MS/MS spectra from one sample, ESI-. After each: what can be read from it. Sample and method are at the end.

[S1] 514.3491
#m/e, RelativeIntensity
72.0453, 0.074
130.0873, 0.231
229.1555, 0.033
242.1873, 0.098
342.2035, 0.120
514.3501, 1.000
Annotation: Candidate ion formulas, none certain: C26H48N3O7- (100% of fragment height). Assuming C26H48N3O7-: main product ions: 342.2035 C16H28N3O5-, 242.1873 C12H24N3O2-, 229.1555 C11H21N2O3-, 130.0873 C6H12NO2-, 72.0453 C3H6NO-.

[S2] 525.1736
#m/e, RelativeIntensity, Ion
123.0453, 0.324, C7H7O2-
413.1972, 1.000, C24H29O6- (C2HNaO4 lost)
Annotation: C26H30NaO10-; most likely C25H30O8 as [M-H+HCOONa]-. No structure assigned. This ion alone may not settle the call.

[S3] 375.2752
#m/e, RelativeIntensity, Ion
73.0294, 0.736, C3H5O2-
255.1969, 0.078, C15H27O3- (C5H12O3 lost)
375.2755, 1.000, precursor
Annotation: C20H39O6-; most likely C20H40O6 as [M-H]-. No structure assigned. This scan alone may not settle the call.

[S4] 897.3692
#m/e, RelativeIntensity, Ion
419.2071, 0.575, C23H31O7-
420.2103, 0.177, 
897.3718, 1.000, precursor
Annotation: Tentative composition C50H57O15-. This ion alone may not settle the call.

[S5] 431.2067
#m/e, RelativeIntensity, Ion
327.1964, 0.260, C21H27O3- (C3H4O4 lost)
359.2230, 0.257, C22H31O4- (C2O3 lost)
431.2060, 1.000, precursor
Annotation: Ion formula C24H31O7-; adduct and structure open.

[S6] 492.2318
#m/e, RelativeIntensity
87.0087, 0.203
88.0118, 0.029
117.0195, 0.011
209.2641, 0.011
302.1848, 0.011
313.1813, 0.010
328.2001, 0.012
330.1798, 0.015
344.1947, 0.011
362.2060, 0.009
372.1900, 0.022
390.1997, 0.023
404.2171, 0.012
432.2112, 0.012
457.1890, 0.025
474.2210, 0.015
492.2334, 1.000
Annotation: C26H35O9-; most likely C26H36O9 as [M-H]-. No structure assigned. The selected precursor is its M+1 isotope peak.

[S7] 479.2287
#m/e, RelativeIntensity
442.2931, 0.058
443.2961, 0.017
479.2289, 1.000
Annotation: Ion formula C25H35O9-; adduct and structure open. This scan alone may not settle the call.

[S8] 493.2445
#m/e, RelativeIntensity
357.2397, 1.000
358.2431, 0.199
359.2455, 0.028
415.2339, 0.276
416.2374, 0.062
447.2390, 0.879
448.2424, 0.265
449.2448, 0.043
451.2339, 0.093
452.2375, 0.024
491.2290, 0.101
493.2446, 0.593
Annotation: Ion formula C26H37O9-; adduct and structure open. This ion alone may not settle the call.

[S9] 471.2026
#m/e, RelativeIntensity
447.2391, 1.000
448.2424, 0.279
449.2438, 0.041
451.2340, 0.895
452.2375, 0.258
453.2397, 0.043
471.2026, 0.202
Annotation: Ion formula C26H31O8-; adduct and structure open. This scan alone may not settle the call. Some main peaks are unassigned, so the spectrum may be mixed.

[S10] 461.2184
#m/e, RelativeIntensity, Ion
345.2074, 0.104, C21H29O4- (C4H4O4 lost)
347.2231, 0.055, C21H31O4- (C4H2O4 lost)
461.2159, 1.000, precursor
Annotation: Ion formula C25H33O8-; adduct and structure open.

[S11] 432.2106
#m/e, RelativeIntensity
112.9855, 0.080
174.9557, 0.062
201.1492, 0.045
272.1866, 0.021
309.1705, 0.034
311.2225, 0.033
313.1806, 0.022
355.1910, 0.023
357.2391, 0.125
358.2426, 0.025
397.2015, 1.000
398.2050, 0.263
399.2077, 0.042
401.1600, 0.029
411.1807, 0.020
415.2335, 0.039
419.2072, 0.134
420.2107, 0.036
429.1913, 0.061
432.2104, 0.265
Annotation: Ion formula C24H31O7-; adduct and structure open. The selected precursor is its M+1 isotope peak.

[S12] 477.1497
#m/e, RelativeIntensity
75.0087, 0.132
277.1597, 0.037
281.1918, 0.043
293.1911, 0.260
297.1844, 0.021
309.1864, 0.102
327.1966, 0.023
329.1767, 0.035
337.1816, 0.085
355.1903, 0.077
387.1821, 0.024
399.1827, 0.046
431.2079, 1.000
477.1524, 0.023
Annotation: Tentative composition C25H28ClO7-. The selected precursor is its M+2 isotope peak.

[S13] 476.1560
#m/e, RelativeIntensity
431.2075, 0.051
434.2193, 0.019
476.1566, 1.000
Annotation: Ion formula C25H28ClO7-; adduct and structure open. The selected precursor is its M+1 isotope peak.

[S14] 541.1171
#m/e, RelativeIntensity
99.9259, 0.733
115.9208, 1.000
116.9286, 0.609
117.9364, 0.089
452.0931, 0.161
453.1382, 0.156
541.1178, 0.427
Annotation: Likely inorganic or metal-containing ion.

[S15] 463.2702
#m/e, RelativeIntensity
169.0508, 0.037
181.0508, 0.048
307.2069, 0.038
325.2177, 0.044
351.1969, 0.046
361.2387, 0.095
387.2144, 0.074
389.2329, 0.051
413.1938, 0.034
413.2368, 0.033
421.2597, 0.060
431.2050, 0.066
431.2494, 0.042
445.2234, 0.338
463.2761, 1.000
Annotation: Mass differences fit C2H2O to 421.2597. Small ions: 169.0508 C8H9O4-.

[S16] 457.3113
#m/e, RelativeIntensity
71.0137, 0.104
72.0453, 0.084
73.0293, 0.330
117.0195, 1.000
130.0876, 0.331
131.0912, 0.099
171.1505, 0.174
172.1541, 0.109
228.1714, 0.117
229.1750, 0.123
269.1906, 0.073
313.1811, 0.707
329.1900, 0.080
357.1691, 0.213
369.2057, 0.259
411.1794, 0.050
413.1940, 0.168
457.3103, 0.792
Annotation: C23H42N3O6-; most likely C23H43N3O6 as [M-H]-. No structure assigned. The selected precursor is its M+1 isotope peak.

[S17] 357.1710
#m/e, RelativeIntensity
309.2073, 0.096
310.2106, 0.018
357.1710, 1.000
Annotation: Ion formula C21H25O5-; adduct and structure open. This scan alone may not settle the call.

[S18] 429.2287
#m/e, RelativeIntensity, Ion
309.2073, 0.559, C18H29O4- (C7H4O2 lost)
310.2106, 0.104, 
429.2287, 1.000, precursor
Annotation: Tentative composition C25H33O6-.

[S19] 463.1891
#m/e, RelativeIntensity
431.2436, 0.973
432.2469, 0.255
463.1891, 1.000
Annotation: Ion formula C25H32ClO6-; adduct and structure open. This ion alone may not settle the call. Some main peaks are unassigned, so the spectrum may be mixed.
